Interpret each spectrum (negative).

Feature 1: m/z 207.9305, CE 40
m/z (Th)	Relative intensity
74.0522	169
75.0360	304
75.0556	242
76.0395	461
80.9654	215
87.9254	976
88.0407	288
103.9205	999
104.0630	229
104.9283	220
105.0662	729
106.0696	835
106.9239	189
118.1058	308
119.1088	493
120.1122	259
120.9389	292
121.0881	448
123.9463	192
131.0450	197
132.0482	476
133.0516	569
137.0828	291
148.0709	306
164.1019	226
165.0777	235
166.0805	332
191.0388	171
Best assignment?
Reads as inorganic or metal-containing ion. This scan alone may not settle the call. Confidence 0.78. The spectrum may be mixed. tR 3.9 min.

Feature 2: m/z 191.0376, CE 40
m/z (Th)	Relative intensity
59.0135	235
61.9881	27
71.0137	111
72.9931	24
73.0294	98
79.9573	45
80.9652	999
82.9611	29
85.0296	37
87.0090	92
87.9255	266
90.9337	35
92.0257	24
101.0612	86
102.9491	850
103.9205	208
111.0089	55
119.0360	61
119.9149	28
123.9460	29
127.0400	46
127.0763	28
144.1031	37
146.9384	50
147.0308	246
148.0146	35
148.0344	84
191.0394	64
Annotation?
Unknown. The spectrum may be mixed. tR 3.9 min.

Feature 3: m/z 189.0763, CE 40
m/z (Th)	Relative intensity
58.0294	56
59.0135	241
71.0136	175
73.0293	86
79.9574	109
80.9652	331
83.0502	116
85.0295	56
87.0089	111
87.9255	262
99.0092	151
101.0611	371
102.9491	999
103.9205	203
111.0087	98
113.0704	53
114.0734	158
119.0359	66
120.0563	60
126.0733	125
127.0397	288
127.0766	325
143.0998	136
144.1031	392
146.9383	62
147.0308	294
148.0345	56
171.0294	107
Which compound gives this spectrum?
The ion is C8H13O5-. Some main peaks are unassigned, so the spectrum may be mixed. The spectrum may be mixed. tR 3.9 min.

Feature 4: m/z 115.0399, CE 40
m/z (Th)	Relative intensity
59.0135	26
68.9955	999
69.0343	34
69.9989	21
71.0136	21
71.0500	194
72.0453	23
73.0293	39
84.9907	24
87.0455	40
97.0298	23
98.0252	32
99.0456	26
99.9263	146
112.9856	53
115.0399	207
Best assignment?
Precursor loses CO2 to 71.0500. tR 3.9 min.

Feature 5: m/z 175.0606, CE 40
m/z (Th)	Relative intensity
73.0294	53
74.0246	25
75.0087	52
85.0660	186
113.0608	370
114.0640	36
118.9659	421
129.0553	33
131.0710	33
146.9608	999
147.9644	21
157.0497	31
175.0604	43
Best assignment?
The ion is C7H11O5-. Some main peaks are unassigned, so the spectrum may be mixed. The spectrum may be mixed. tR 3.9 min.

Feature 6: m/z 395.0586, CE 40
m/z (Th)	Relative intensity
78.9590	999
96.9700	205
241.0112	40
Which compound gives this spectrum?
Reads as inorganic or metal-containing ion. Confidence 0.80. tR 3.9 min.

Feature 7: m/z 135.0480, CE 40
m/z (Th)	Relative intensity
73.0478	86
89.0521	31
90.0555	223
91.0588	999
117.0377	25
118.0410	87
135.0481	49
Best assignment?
Precursor loses CO2 to 91.0588. tR 3.9 min.

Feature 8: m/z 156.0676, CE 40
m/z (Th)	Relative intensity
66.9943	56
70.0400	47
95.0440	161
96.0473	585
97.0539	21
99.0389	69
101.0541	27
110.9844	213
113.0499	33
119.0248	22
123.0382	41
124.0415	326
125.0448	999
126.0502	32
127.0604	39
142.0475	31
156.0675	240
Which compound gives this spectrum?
Precursor loses CH4O to 124.0415, C2H4O2 to 96.0473. tR 4.0 min.

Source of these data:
Sample origin: Caenorhabditis elegans
Sample: fraction: 4-4.5 min; method: negative mode; treatment: heat shock; fractionation: fraction 4-4.5 min
Study: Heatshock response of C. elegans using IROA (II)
